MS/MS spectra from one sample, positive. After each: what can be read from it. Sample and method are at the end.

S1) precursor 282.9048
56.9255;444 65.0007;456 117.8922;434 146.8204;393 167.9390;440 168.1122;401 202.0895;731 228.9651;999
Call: Likely inorganic or metal-containing ion. The spectrum may be mixed. RT 1749 s. Energy setting: 23.

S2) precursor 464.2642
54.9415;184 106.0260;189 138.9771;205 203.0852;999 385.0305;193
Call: Tentative formulas, best first: C25H38NO7+ (score 0.16, explains 52%). RT 1768 s. Energy setting: 23.

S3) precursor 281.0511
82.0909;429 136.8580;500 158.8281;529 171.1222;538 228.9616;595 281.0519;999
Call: Likely inorganic or metal-containing ion. RT 1775 s. Energy setting: 23.

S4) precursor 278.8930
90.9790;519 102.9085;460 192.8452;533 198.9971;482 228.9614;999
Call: Likely inorganic or metal-containing ion. The spectrum may be mixed. RT 1776 s. Energy setting: 23.

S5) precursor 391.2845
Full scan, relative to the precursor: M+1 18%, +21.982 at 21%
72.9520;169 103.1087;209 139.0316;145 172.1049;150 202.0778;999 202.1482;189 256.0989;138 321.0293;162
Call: Tentative formulas, best first: C24H39O4+ (score 0.10, explains 26%). RT 1790 s. Energy setting: 23.

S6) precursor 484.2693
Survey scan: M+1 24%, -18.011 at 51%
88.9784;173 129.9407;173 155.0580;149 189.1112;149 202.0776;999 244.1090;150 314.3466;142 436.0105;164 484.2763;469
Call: Tentative formulas, best first: C20H44N3O6P2+ (score 0.38, explains 68%). RT 1790 s. Energy setting: 23.

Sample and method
Organism: Homo sapiens
MS platform: Thermo Orbitrap Exploris 240
Preparation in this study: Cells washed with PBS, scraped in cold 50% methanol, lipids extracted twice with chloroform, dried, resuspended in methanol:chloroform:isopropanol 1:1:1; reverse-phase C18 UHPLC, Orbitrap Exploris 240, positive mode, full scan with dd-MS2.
Treatment: HCMV infection (TB40/E-GFP)
Strain: HFF-hTERT fibroblasts
Time: 24 hours post infection
Material: cultured fibroblast cells
Sample: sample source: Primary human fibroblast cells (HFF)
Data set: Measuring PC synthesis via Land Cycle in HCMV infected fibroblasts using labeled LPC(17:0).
